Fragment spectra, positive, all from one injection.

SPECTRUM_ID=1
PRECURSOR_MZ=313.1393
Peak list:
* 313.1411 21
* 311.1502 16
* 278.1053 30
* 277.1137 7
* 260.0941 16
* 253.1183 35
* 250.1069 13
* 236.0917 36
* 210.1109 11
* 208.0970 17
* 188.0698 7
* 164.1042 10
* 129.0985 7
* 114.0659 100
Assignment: Tentative composition C14H21N2O6+. This scan alone may not settle the call. Observed at 1.8 min.

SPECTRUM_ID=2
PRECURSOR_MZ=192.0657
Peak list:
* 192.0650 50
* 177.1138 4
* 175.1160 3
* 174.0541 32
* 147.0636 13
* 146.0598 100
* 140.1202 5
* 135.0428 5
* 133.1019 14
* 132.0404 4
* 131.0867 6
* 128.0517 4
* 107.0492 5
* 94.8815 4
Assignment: Likely formula C10H9NO3 ([M+H]+, ion C10H10NO3+). This scan alone may not settle the call. Observed at 2.1 min.
Ranked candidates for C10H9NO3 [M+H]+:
(2-oxo-2,3-dihydro-1H-indol-3-yl)acetic acid, O=C(O)CC1C(O)=Nc2ccccc21, p=35%
something else, p=65%
Peak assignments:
107.0492 = C7H7O+ loss of C3H3NO2
146.0598 = C9H8NO+ loss of CH2O2
174.0541 = C10H8NO2+ loss of H2O
192.0650 = precursor

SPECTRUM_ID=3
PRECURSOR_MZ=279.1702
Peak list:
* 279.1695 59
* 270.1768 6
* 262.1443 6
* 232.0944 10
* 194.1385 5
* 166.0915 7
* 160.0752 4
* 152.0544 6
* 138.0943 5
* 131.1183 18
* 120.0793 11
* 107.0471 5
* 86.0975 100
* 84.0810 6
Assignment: Likely formula C15H22N2O3 ([M+H]+, ion C15H23N2O3+). Class: Carboxylic acids and derivatives. Observed at 2.1 min.
Peak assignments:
84.0810 = C5H10N+
86.0975 = C5H12N+
131.1183 = C6H15N2O+
160.0752 = C10H10NO+
262.1443 = C15H20NO3+ loss of NH3
279.1695 = precursor

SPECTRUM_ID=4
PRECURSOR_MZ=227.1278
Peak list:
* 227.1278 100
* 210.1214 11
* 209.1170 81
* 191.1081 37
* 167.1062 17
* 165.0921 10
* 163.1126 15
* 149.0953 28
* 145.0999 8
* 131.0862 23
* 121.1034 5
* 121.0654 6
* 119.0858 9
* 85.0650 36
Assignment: [M+H]+ of C12H18O4; probably 12-hydroxyjasmonic acid, O=C(O)CC1CCC(=O)C1CC=CCCO or a near isomer. Observed at 2.1 min.
Ranked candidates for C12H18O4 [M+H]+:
12-hydroxyjasmonic acid, O=C(O)CC1CCC(=O)C1CC=CCCO, p=46%
4'-hydroxyjasmonic acid, CC(O)C=CCC1C(=O)CCC1CC(=O)O, p=3%
something else, p=51%
Peak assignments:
85.0650 = C5H9O+
119.0858 = C9H11+
121.0654 = C8H9O+
131.0862 = C10H11+ loss of C2H8O4
149.0953 = C10H13O+ loss of C2H6O3
163.1126 = C11H15O+ loss of CH2O2 + H2O
167.1062 = C10H15O2+ loss of C2H4O2
209.1170 = C12H17O3+ loss of H2O
227.1278 = precursor

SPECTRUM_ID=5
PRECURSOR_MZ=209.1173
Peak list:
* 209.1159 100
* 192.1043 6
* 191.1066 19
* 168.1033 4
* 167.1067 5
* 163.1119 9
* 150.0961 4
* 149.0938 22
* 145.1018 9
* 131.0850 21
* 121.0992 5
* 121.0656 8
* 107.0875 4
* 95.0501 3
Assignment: Ion formula C12H17O3+; adduct and structure open. This scan alone may not settle the call. Observed at 2.1 min.
Ranked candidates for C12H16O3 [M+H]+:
Oudenone, CCCC1CCC(=C2C(=O)CCC2=O)O1, p=17%
something else, p=83%
Peak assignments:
95.0501 = C6H7O+
121.0656 = C8H9O+ loss of C4H8O2
131.0850 = C10H11+ loss of C2H6O3
145.1018 = C11H13+ loss of CH2O2 + H2O
163.1119 = C11H15O+ loss of CH2O2
167.1067 = C10H15O2+ loss of C2H2O
191.1066 = C12H15O2+ loss of H2O
209.1159 = precursor

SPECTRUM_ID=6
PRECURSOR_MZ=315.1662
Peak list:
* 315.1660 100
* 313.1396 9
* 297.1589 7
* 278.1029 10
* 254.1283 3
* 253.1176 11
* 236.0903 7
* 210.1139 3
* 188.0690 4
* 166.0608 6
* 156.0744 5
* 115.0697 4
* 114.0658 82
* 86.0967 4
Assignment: Small ions: 114.0658 C4H8N3O+, 86.0967 C5H12N+. Ranked ion formulas (unconfirmed): C13H23N4O5+ (score 0.19, explains 50%). Observed at 1.9 min.

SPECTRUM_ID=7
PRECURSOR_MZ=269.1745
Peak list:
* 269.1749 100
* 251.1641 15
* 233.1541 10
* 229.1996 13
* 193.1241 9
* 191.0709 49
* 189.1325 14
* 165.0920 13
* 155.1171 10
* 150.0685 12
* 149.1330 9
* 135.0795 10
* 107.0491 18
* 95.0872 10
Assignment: Ion formula C15H25O4+; adduct and structure open. This scan alone may not settle the call. Observed at 2.0 min.

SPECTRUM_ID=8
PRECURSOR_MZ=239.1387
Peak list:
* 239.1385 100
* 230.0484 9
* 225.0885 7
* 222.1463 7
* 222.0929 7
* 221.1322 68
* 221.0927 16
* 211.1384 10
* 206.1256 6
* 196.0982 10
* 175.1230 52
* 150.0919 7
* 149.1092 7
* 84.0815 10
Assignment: Tentative composition C12H19N2O3+. Observed at 1.8 min.

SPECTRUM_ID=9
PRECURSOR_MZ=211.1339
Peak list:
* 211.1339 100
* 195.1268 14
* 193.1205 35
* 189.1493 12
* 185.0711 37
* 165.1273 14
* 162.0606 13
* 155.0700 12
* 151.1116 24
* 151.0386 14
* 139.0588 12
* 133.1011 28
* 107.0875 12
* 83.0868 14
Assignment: Small ions: 165.1273 C11H17O+, 155.0700 C8H11O3+, 151.1116 C10H15O+, 133.1011 C10H13+. Observed at 1.9 min.

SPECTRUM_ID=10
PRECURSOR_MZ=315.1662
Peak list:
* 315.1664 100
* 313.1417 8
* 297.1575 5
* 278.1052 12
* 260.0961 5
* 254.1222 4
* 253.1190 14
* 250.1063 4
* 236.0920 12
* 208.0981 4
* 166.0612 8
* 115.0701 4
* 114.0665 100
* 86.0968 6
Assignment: Small ions: 114.0665 C4H8N3O+, 86.0968 C5H12N+. Ranked ion formulas (unconfirmed): C13H23N4O5+ (score 0.22, explains 52%). Observed at 1.9 min.

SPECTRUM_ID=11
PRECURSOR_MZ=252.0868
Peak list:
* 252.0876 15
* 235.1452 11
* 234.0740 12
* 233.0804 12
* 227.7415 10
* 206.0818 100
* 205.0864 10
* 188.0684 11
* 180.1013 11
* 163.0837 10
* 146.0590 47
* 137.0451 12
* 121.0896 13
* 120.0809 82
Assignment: Likely formula C12H13NO5 ([M+H]+, ion C12H14NO5+). Observed at 2.1 min.
Ranked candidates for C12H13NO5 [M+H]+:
n-carboxyacetyl-d-phenylalanine, O=C(O)CC(=O)NC(Cc1ccccc1)C(=O)O, p=18%
2-[(2-methoxy-2-oxoacetyl)amino]-3-phenylpropanoic acid, COC(=O)C(=O)NC(Cc1ccccc1)C(=O)O (in silico), p=5%
something else, p=77%
Peak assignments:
120.0809 = C8H10N+
121.0896 = C8H11N+•
137.0451 = C4H9O5+
180.1013 = C10H14NO2+ loss of C2O3
206.0818 = C11H12NO3+ loss of CH2O2
252.0876 = precursor

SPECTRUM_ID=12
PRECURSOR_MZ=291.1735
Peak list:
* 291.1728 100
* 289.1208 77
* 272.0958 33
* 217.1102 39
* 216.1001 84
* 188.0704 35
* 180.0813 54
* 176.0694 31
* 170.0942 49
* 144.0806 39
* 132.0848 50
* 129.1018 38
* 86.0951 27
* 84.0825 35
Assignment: Not annotated. Observed at 1.9 min.

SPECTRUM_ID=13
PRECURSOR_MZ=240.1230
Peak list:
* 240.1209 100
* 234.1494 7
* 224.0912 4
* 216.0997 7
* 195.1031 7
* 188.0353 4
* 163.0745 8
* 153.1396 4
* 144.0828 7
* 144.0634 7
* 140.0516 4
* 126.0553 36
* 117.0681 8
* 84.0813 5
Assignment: Small ions: 126.0553 C6H8NO2+, 84.0813 C5H10N+. Observed at 2.1 min.

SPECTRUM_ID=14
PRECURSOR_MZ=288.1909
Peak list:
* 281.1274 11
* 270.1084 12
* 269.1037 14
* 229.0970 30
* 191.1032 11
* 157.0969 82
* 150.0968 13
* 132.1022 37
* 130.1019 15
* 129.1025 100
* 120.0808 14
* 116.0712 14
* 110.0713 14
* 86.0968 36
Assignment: Likely formula C13H25N3O4 ([M+H]+, ion C13H26N3O4+). This scan alone may not settle the call. Observed at 1.8 min.
Ranked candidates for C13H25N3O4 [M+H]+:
Val-Gly-Leu, CC(C)CC(NC(=O)CNC(=O)C(N)C(C)C)C(=O)O, p=4%
Val-Gly-Ile, CCC(C)C(NC(=O)CNC(=O)C(N)C(C)C)C(=O)O, p=3%
Gly-Val-Ile, CCC(C)C(NC(=O)C(NC(=O)CN)C(C)C)C(=O)O, p=3%
something else, p=90%
Peak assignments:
86.0968 = C5H12N+
110.0713 = C5H8N3+
116.0712 = C5H10NO2+
120.0808 = C8H10N+
129.1025 = C6H13N2O+
132.1022 = C6H14NO2+
157.0969 = C7H13N2O2+
191.1032 = C7H15N2O4+ loss of C6H11N

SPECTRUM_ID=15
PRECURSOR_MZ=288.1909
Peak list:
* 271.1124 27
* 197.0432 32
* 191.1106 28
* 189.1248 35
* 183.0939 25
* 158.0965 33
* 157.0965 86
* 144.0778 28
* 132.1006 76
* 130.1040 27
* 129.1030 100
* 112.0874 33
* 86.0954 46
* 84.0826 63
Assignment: Tentative composition C13H26N3O4+. This scan alone may not settle the call. Observed at 1.8 min.

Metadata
Organism or sample type: Mus musculus
Mass spectrometer: Bruker impact HD (Q-TOF)
Material: cecum
Time: embryonic day 17.5
Dataset: Maternal and fetal metabolites during MIA (mouse) Streptomycin/control E17.5
MassIVE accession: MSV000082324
